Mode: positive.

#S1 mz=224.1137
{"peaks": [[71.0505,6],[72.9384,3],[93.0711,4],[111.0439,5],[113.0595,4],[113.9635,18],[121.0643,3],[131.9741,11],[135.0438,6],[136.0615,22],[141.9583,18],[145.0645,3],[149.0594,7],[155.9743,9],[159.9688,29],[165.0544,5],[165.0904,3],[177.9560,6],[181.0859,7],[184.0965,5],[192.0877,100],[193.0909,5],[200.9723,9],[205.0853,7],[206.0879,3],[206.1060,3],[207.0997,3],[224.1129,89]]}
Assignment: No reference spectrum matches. Ranked ion formulas (unconfirmed): C9H14N5O2+, score 0.27. Losses from the precursor: CH4O to 192.0877. Low-mass fragments fit 136.0615 C5H6N5+. RT 20 s.

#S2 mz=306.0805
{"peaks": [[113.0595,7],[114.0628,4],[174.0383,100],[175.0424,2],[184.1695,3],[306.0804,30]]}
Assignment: Likely Guanosine, Nc1nc2c(ncn2C2OC(CO)C(O)C2O)c(=O)[nH]1 or a close isomer (C10H13N5O5, [M+Na]+). Class: Purine nucleosides. Confidence 0.76. RT 22 s.
Structure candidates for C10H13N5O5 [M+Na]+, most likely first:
Guanosine, Nc1nc2c(ncn2C2OC(CO)C(O)C2O)c(=O)[nH]1 (38%)
something else (62%)

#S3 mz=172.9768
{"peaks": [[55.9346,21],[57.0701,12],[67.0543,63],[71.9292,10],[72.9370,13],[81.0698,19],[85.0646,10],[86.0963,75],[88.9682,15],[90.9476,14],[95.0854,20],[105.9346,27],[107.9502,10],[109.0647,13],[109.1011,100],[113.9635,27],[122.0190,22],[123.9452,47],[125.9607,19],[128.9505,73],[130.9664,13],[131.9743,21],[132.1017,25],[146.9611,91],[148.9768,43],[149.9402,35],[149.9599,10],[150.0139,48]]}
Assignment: Likely iron adduct ion: FeC4H7NO3+. Confidence 0.95. RT 23 s.

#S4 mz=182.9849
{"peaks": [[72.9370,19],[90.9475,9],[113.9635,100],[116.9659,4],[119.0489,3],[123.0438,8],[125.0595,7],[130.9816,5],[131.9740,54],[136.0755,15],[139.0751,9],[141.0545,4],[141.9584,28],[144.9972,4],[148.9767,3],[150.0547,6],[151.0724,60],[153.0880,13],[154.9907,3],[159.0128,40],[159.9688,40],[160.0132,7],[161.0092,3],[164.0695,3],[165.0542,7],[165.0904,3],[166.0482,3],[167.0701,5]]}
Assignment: Likely iron adduct ion: FeC5H7N2O2+. A better scan would help confirm this. Confidence 0.91. RT 24 s.

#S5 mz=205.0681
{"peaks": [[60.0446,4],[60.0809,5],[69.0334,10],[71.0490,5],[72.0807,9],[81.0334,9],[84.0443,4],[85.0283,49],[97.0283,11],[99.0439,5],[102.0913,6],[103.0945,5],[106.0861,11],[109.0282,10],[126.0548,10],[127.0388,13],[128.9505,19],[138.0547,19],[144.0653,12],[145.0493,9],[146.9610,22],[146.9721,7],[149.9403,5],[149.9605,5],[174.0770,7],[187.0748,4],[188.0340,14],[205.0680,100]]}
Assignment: Tentative composition C6H14NaO6+. A better scan would help confirm this. RT 19 s.

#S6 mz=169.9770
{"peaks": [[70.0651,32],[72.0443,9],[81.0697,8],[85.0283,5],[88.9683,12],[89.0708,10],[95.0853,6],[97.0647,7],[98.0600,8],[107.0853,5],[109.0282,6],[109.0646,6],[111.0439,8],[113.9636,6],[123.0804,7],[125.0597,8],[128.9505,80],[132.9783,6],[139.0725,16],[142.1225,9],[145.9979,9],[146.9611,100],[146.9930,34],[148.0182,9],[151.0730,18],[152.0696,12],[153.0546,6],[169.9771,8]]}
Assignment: Likely iron adduct ion: FeC4H6N2O2+. Confidence 0.95. RT 24 s.

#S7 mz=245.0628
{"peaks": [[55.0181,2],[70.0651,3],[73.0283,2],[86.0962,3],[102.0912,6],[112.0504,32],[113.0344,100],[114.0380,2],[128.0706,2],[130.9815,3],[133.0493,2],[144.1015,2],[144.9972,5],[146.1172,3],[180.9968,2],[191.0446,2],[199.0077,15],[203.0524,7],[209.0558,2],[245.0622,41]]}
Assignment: Tentative composition C8H14NaO7+. This ion alone may not settle the call. Some main peaks are unassigned, so the spectrum may be mixed. RT 19 s.

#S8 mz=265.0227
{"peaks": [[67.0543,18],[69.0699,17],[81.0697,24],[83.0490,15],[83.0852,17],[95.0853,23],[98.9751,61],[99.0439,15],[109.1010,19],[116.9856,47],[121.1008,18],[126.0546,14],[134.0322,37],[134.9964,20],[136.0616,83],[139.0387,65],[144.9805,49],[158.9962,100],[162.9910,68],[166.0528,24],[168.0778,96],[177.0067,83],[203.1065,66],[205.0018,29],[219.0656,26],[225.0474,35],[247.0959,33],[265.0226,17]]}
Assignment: Likely calcium adduct ion: CaC7H13O8+. Confidence 0.50. RT 19 s.

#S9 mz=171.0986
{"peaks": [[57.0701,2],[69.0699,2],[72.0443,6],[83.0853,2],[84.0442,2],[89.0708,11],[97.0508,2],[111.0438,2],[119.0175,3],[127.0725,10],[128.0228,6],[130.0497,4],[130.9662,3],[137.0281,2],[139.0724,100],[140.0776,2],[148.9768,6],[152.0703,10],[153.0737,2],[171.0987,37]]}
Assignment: [M+H]+ of C5H10N6O, probably 2-N-(methoxymethyl)-1,3,5-triazine-2,4,6-triamine, COCNc1nc(N)nc(N)n1. Class: Triazines. Confidence 0.71. RT 20 s.
Structure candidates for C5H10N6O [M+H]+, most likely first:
2-N-(methoxymethyl)-1,3,5-triazine-2,4,6-triamine, COCNc1nc(N)nc(N)n1 (71%)
something else (29%)

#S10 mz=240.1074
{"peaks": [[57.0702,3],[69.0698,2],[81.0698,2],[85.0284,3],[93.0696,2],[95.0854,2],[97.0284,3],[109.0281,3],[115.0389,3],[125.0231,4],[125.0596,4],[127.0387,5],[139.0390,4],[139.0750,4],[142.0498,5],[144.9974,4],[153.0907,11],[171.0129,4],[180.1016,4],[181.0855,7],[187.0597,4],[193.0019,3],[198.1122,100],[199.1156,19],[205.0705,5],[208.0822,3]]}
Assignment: Tentative composition C8H18NO7+. This ion alone may not settle the call. Some main peaks are unassigned, so the spectrum may be mixed. RT 22 s.

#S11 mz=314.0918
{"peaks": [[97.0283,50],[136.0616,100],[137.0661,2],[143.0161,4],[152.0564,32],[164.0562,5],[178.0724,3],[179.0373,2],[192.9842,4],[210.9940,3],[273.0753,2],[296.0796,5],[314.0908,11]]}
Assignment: Fragment formulas: 296.0796 C11H14N5O3S+, 152.0564 C5H6N5O+, 136.0616 C5H6N5+, 97.0283 C5H5O2+. [M+H]+ of C11H15N5O4S, probably 5'-Deoxy-5'-(methylsulfinyl)adenosine, C[S+]([O-])CC1OC(n2cnc3c(N)ncnc32)C(O)C1O. Class: 5'-deoxyribonucleosides. Confidence 0.70. RT 21 s.
Structure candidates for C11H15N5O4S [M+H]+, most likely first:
5'-Deoxy-5'-(methylsulfinyl)adenosine, C[S+]([O-])CC1OC(n2cnc3c(N)ncnc32)C(O)C1O (70%)
something else (30%)

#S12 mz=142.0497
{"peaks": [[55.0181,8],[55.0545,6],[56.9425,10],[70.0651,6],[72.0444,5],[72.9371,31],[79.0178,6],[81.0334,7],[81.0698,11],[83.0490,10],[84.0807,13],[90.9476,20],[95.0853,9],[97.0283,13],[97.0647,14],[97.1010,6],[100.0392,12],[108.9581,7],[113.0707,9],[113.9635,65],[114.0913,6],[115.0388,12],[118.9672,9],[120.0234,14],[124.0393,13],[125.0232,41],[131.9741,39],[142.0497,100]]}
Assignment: The ion is C6H8NO3+. A better scan would help confirm this. RT 22 s.

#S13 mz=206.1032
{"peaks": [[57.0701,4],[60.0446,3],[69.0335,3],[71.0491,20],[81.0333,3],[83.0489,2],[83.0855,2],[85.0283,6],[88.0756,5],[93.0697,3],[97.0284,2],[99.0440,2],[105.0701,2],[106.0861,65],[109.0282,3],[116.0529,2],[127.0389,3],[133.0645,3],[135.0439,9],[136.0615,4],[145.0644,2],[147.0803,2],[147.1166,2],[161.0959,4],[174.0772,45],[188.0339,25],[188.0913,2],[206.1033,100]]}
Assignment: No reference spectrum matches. No formula scored well. Losses from the precursor: CH4O to 174.0772. Low-mass fragments fit 174.0772 C8H8N5+, 106.0861 C4H12NO2+, 71.0491 C4H7O+. RT 22 s.

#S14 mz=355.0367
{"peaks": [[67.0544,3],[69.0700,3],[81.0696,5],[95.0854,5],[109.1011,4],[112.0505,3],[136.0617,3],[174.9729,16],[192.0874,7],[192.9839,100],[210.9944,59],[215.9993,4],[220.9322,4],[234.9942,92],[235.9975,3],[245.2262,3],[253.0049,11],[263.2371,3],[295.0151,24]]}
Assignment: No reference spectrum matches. Ranked ion formulas (unconfirmed): C9H15N4O7S2+, score 0.15. Losses from the precursor: C2H4O2 to 295.0151, C6H10O5 to 192.9839, C6H12O6 to 174.9729. RT 19 s.

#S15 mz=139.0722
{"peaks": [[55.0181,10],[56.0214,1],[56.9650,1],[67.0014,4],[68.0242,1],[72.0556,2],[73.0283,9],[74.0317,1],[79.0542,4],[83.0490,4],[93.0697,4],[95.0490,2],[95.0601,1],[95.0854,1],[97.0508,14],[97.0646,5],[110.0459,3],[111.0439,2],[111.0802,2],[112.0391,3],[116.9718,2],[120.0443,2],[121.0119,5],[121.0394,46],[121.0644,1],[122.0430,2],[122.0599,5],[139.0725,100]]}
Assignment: The ion is C4H7N6+. A better scan would help confirm this. RT 20 s.

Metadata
Organism or sample type: Alternaria
MS platform: Q Exactive
Extract: ethyl acetate
Method: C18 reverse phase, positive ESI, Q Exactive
Material: fungal culture extract
Time: 3 weeks
Data set: Chemical and Genetic Fungal Diversity
